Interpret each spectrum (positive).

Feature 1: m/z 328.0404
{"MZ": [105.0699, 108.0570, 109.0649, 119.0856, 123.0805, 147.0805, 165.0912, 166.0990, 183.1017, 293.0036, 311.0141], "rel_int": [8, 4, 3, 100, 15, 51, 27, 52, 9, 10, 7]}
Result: Tentative formulas, best first: C14H15ClNO4S+ (100% of fragment height). Neutral losses: H2O + NH3 to 293.0036. Fragments with one fitting formula: 123.0805 C8H11O+, 119.0856 C9H11+, 105.0699 C8H9+. Retention time: 7.0 min.

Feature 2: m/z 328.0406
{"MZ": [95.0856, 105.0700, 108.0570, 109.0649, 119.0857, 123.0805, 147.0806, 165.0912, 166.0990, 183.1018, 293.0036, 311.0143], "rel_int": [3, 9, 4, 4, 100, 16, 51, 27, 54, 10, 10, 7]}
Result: Tentative formulas, best first: C14H15ClNO4S+ (100% of fragment height). Neutral losses: H2O + NH3 to 293.0036. Fragments with one fitting formula: 123.0805 C8H11O+, 119.0857 C9H11+, 105.0700 C8H9+. Retention time: 7.2 min.

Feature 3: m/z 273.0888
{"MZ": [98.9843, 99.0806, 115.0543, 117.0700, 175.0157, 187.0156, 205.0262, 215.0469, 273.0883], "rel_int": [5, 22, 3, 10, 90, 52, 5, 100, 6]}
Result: Ion formula probably C12H18O5P+. (p = 0.78). Retention time: 7.2 min.
Assigned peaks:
  98.9843 H4O4P+
  99.0806 C6H11O+
  117.0700 C9H9+
  175.0157 C6H8O4P+ (loss of C6H10O)
  187.0156 C7H8O4P+ (loss of C5H10O)
  205.0262 C7H10O5P+ (loss of C5H8)
  215.0469 C9H12O4P+ (loss of C3H6O)
  273.0883 C12H18O5P+ precursor

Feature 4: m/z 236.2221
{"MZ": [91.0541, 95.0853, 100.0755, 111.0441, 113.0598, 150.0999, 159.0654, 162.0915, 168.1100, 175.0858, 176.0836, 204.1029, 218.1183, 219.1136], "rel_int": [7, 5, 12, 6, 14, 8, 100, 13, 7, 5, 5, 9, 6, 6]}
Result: Unassigned. Retention time: 6.9 min.

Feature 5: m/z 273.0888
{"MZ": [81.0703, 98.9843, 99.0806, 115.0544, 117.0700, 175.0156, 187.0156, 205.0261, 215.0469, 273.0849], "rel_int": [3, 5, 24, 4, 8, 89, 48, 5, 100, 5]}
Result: Ion formula probably C12H18O5P+. (p = 0.78). Retention time: 7.0 min.
Assigned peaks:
  98.9843 H4O4P+
  99.0806 C6H11O+
  115.0544 C9H7+
  117.0700 C9H9+
  175.0156 C6H8O4P+ (loss of C6H10O)
  187.0156 C7H8O4P+ (loss of C5H10O)
  205.0261 C7H10O5P+ (loss of C5H8)
  215.0469 C9H12O4P+ (loss of C3H6O)

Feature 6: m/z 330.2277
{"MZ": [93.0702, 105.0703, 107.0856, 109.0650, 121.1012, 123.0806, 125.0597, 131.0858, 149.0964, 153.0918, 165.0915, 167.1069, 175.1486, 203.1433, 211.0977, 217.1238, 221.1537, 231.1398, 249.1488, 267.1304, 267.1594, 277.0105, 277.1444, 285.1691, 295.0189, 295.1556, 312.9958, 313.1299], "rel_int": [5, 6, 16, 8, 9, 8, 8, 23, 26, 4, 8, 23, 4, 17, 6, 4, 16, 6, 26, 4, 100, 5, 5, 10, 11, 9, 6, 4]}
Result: Ion C17H32NO5+, likely [M+NH4]+ of C17H28O5; structure open. (p = 0.78). Retention time: 6.1 min.
Assigned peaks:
  93.0702 C7H9+
  105.0703 C8H9+
  107.0856 C8H11+
  109.0650 C7H9O+
  121.1012 C9H13+
  123.0806 C8H11O+
  125.0597 C7H9O2+
  131.0858 C10H11+
  149.0964 C10H13O+
  165.0915 C10H13O2+
  167.1069 C10H15O2+
  175.1486 C13H19+
  203.1433 C14H19O+
  221.1537 C14H21O2+
  249.1488 C15H21O3+ (loss of C2H11NO2)
  267.1594 C15H23O4+ (loss of C2H9NO)
  285.1691 C15H25O5+ (loss of C2H7N)

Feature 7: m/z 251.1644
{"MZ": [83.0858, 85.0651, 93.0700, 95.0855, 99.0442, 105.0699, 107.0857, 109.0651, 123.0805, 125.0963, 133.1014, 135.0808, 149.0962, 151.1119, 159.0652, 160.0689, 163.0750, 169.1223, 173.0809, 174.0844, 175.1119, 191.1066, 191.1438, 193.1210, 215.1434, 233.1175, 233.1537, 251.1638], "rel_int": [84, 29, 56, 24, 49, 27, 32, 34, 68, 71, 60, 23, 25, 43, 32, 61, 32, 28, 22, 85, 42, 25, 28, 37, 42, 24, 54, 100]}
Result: Ion C15H23O3+, likely [M+H]+ of C15H22O3; structure open. (p = 0.83). Retention time: 6.5 min.
Assigned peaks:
  83.0858 C6H11+
  85.0651 C5H9O+
  93.0700 C7H9+
  95.0855 C7H11+
  99.0442 C5H7O2+
  105.0699 C8H9+
  107.0857 C8H11+
  109.0651 C7H9O+
  123.0805 C8H11O+
  125.0963 C8H13O+
  133.1014 C10H13+
  135.0808 C9H11O+
  149.0962 C10H13O+
  151.1119 C10H15O+
  163.0750 C10H11O2+ (loss of C5H12O)
  169.1223 C10H17O2+ (loss of C5H6O)
  175.1119 C12H15O+ (loss of C3H8O2)
  191.1066 C12H15O2+ (loss of C3H8O)
  191.1438 C13H19O+ (loss of C2H4O2)
  215.1434 C15H19O+ (loss of 2 H2O)
  233.1537 C15H21O2+ (loss of H2O)
  251.1638 C15H23O3+ precursor

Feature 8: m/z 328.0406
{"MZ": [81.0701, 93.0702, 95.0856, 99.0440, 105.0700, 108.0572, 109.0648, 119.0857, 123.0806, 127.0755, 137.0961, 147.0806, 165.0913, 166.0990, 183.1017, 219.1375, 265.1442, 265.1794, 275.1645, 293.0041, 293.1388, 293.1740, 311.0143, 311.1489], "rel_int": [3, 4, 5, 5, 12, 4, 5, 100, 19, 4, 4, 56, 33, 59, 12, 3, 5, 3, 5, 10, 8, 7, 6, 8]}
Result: Tentative formulas, best first: C14H15ClNO4S+ (82% of fragment height). Fragments with one fitting formula: 123.0806 C8H11O+, 119.0857 C9H11+, 105.0700 C8H9+, 95.0856 C7H11+. Retention time: 6.9 min.

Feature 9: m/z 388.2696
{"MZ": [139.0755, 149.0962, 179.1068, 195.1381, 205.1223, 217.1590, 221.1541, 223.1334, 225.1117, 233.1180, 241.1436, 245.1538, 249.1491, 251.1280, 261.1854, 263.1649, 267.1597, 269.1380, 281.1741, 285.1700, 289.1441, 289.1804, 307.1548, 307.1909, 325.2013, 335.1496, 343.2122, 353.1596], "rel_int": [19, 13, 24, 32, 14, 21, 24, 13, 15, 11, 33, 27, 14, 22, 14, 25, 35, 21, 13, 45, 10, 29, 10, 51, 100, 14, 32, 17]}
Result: Ion formula probably C20H38NO6+. (p = 0.76). Retention time: 5.7 min.
Assigned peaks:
  139.0755 C8H11O2+
  149.0962 C10H13O+
  179.1068 C11H15O2+
  195.1381 C12H19O2+
  205.1223 C13H17O2+
  241.1436 C13H21O4+
  261.1854 C17H25O2+
  285.1700 C15H25O5+
  289.1804 C18H25O3+ (loss of C2H13NO3)
  307.1909 C18H27O4+ (loss of C2H11NO2)
  325.2013 C18H29O5+ (loss of C2H9NO)
  343.2122 C18H31O6+ (loss of C2H7N)

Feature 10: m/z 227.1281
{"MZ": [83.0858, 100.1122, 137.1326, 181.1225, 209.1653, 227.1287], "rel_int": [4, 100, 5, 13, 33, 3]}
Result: Ion C12H19O4+, likely [M+H]+ of C12H18O4; structure open. Some main peaks are unassigned, so the spectrum may be mixed. Retention time: 6.3 min.

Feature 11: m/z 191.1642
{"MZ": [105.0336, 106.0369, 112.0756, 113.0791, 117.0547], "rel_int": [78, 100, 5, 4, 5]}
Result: Ion formula probably C10H23O3+. This ion alone may not settle the call. Retention time: 7.2 min.

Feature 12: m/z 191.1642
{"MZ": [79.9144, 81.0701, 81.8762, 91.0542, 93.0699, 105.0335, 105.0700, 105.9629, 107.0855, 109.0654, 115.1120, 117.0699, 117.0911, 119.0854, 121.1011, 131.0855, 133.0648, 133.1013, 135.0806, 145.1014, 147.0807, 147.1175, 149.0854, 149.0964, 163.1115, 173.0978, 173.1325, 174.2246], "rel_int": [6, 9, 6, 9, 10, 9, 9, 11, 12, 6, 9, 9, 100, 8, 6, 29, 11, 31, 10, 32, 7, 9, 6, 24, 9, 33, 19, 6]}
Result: Ion C10H23O3+, likely [M+H]+ of C10H22O3; structure open. Retention time: 6.9 min.

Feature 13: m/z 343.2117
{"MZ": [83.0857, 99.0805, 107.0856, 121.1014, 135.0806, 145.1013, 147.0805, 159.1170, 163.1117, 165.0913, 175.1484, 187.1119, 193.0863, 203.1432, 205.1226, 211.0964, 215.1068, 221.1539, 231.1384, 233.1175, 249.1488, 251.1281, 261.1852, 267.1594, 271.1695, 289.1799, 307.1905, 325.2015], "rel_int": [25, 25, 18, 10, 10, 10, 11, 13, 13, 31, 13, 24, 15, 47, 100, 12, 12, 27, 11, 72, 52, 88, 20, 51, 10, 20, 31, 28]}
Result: Ion formula probably C18H31O6+. (p = 0.81). Retention time: 5.8 min.
Assigned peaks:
  83.0857 C6H11+
  99.0805 C6H11O+
  107.0856 C8H11+
  121.1014 C9H13+
  135.0806 C9H11O+
  145.1013 C11H13+
  147.0805 C10H11O+
  159.1170 C12H15+
  163.1117 C11H15O+
  165.0913 C10H13O2+
  175.1484 C13H19+
  187.1119 C13H15O+
  211.0964 C11H15O4+
  221.1539 C14H21O2+
  231.1384 C15H19O2+
  249.1488 C15H21O3+ (loss of C3H10O3)
  261.1852 C17H25O2+ (loss of CH6O4)
  267.1594 C15H23O4+ (loss of C3H8O2)
  271.1695 C18H23O2+ (loss of H8O4)
  289.1799 C18H25O3+ (loss of 3 H2O)
  307.1905 C18H27O4+ (loss of 2 H2O)
  325.2015 C18H29O5+ (loss of H2O)

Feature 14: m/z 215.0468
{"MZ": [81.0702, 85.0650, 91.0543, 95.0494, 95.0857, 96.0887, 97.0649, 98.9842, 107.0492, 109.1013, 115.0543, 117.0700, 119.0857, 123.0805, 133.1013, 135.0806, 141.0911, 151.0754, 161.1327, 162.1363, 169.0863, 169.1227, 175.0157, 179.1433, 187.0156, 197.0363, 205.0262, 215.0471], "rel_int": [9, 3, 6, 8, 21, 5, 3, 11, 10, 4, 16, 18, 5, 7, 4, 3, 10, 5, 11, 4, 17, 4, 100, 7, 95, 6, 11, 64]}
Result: Ion C9H12O4P+, likely [M+H]+ of C9H11O4P; structure open. (p = 0.88). Retention time: 7.2 min.
Assigned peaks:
  81.0702 C6H9+
  91.0543 C7H7+
  95.0494 C6H7O+
  95.0857 C7H11+
  98.9842 H4O4P+
  107.0492 C7H7O+
  115.0543 C9H7+ (loss of H5O4P)
  117.0700 C9H9+ (loss of H3PO4)
  119.0857 C9H11+ (loss of HO4P)
  123.0805 C8H11O+ (loss of CHO3P)
  175.0157 C6H8O4P+ (loss of C3H4)
  187.0156 C7H8O4P+ (loss of C2H4)
  197.0363 C9H10O3P+ (loss of H2O)
  215.0471 C9H12O4P+ precursor

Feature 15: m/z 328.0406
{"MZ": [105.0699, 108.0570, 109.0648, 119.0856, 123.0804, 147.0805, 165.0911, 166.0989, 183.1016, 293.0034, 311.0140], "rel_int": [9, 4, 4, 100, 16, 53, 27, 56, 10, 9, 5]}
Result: Tentative formulas, best first: C14H15ClNO4S+ (100% of fragment height). Fragments with one fitting formula: 123.0804 C8H11O+, 119.0856 C9H11+, 105.0699 C8H9+. Retention time: 6.9 min.

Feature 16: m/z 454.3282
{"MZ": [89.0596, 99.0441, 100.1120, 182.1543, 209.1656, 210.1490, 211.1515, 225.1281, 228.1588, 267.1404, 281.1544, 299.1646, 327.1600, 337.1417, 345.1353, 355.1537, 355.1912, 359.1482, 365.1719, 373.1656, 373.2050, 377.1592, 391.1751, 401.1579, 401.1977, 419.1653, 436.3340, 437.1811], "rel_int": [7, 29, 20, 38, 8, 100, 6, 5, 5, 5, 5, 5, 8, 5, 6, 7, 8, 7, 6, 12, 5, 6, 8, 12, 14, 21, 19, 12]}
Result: Tentative formulas, best first: C24H44N3O5+ (42% of fragment height). Fragments with one fitting formula: 100.1120 C6H14N+, 99.0441 C5H7O2+, 89.0596 C4H9O2+. Retention time: 6.3 min.

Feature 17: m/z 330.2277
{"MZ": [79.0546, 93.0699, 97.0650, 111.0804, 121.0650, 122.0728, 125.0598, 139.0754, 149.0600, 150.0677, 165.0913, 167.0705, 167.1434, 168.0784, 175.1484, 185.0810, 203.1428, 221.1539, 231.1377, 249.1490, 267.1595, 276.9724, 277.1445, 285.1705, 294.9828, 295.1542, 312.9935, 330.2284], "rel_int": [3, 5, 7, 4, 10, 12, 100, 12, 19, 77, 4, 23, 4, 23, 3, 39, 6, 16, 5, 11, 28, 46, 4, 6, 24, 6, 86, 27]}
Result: Ion C17H32NO5+, likely [M+NH4]+ of C17H28O5; structure open. A better scan would help confirm this. (p = 0.88). Retention time: 6.0 min.
Assigned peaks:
  93.0699 C7H9+
  97.0650 C6H9O+
  121.0650 C8H9O+
  122.0728 C8H10O+•
  125.0598 C7H9O2+
  139.0754 C8H11O2+
  149.0600 C9H9O2+
  150.0677 C9H10O2+•
  167.0705 C9H11O3+
  167.1434 C11H19O+
  168.0784 C9H12O3+•
  185.0810 C9H13O4+
  203.1428 C14H19O+
  221.1539 C14H21O2+
  231.1377 C15H19O2+ (loss of C2H13NO3)
  249.1490 C15H21O3+ (loss of C2H11NO2)
  267.1595 C15H23O4+ (loss of C2H9NO)
  285.1705 C15H25O5+ (loss of C2H7N)
  330.2284 C17H32NO5+ precursor

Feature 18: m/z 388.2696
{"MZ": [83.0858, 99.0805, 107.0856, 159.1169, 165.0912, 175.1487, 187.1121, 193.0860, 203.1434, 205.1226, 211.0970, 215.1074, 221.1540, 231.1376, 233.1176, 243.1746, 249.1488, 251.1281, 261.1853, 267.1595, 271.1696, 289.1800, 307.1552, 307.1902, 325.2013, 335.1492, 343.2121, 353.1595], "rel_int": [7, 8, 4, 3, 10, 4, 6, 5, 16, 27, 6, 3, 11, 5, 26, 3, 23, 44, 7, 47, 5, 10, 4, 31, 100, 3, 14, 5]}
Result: Ion formula probably C20H38NO6+. (p = 0.52). Retention time: 5.8 min.
Assigned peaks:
  83.0858 C6H11+
  99.0805 C6H11O+
  107.0856 C8H11+
  165.0912 C10H13O2+
  175.1487 C13H19+
  187.1121 C13H15O+
  193.0860 C11H13O3+
  203.1434 C14H19O+
  205.1226 C13H17O2+
  211.0970 C11H15O4+
  261.1853 C17H25O2+
  271.1696 C18H23O2+
  289.1800 C18H25O3+ (loss of C2H13NO3)
  307.1902 C18H27O4+ (loss of C2H11NO2)
  325.2013 C18H29O5+ (loss of C2H9NO)
  343.2121 C18H31O6+ (loss of C2H7N)

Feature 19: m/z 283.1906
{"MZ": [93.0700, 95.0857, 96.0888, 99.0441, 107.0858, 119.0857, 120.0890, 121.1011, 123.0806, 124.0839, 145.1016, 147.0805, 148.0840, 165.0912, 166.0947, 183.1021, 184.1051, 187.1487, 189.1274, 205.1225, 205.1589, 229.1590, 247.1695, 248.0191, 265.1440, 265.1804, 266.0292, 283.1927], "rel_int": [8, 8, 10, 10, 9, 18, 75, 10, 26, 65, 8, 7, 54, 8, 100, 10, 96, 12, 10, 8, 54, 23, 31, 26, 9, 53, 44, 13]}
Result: Ion C16H27O4+, likely [M+H]+ of C16H26O4; structure open. Some main peaks are unassigned, so the spectrum may be mixed. Retention time: 6.5 min.

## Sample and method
Source given for the study: environmental samples
Mass spectrometer: Q Exactive
Study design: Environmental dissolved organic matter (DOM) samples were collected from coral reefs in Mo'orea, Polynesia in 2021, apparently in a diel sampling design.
Material: reef water dissolved organic matter
Setting: coral reef
Project: Moorea2021 Diel PearlJam Recharge
